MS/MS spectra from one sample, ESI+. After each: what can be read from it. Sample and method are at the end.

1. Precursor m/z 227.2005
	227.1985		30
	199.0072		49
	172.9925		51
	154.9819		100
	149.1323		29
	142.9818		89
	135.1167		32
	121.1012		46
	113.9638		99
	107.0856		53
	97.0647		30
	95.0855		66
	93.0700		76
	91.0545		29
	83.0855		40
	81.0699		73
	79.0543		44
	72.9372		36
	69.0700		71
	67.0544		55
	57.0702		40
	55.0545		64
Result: Ion formula C14H27O2+; adduct and structure open. Class: Fatty Acyls. (p = 1.00). Elutes at 7.4 min.
Annotated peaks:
  m/z 55.0545 C4H7+
  m/z 57.0702 C4H9+
  m/z 67.0544 C5H7+
  m/z 69.0700 C5H9+
  m/z 79.0543 C6H7+
  m/z 81.0699 C6H9+
  m/z 83.0855 C6H11+
  m/z 91.0545 C7H7+
  m/z 93.0700 C7H9+
  m/z 95.0855 C7H11+
  m/z 97.0647 C6H9O+
  m/z 107.0856 C8H11+
  m/z 121.1012 C9H13+
  m/z 149.1323 C11H17+ (C3H10O2 lost)
  m/z 227.1985 C14H27O2+ precursor

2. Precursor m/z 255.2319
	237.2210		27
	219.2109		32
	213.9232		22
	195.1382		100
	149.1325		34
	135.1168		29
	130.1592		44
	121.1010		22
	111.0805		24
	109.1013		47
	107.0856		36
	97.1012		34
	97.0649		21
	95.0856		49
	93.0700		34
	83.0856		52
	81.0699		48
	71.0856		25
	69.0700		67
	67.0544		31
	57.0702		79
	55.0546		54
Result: Ion formula C16H31O2+; adduct and structure open. Class: Fatty Acyls. (p = 1.00). Elutes at 7.4 min.
Annotated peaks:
  m/z 55.0546 C4H7+
  m/z 57.0702 C4H9+
  m/z 67.0544 C5H7+
  m/z 69.0700 C5H9+
  m/z 71.0856 C5H11+
  m/z 81.0699 C6H9+
  m/z 83.0856 C6H11+
  m/z 93.0700 C7H9+
  m/z 95.0856 C7H11+
  m/z 97.0649 C6H9O+
  m/z 97.1012 C7H13+
  m/z 107.0856 C8H11+
  m/z 109.1013 C8H13+
  m/z 111.0805 C7H11O+
  m/z 121.1010 C9H13+
  m/z 135.1168 C10H15+
  m/z 219.2109 C16H27+ (2 H2O lost)
  m/z 237.2210 C16H29O+ (H2O lost)

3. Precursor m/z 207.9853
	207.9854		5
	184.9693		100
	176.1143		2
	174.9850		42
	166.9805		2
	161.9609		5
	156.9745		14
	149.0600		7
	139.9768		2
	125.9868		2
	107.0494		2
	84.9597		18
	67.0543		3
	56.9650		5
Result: Likely inorganic or metal-containing ion. This scan alone may not settle the call. (p = 0.78). Elutes at 7.4 min.

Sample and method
Sample origin: Mus musculus
Mass spectrometer: Q Exactive
Preparation in this study: Aqueous and organic tissue extracts mixed; Q Exactive, positive mode, data-dependent MS2.
Material: oesophagus tissue
Method: Q Exactive, positive mode, ddMS2
Extract: aqueous and organic extracts mixed
Title: Mice GIMap Oesophagus Positive
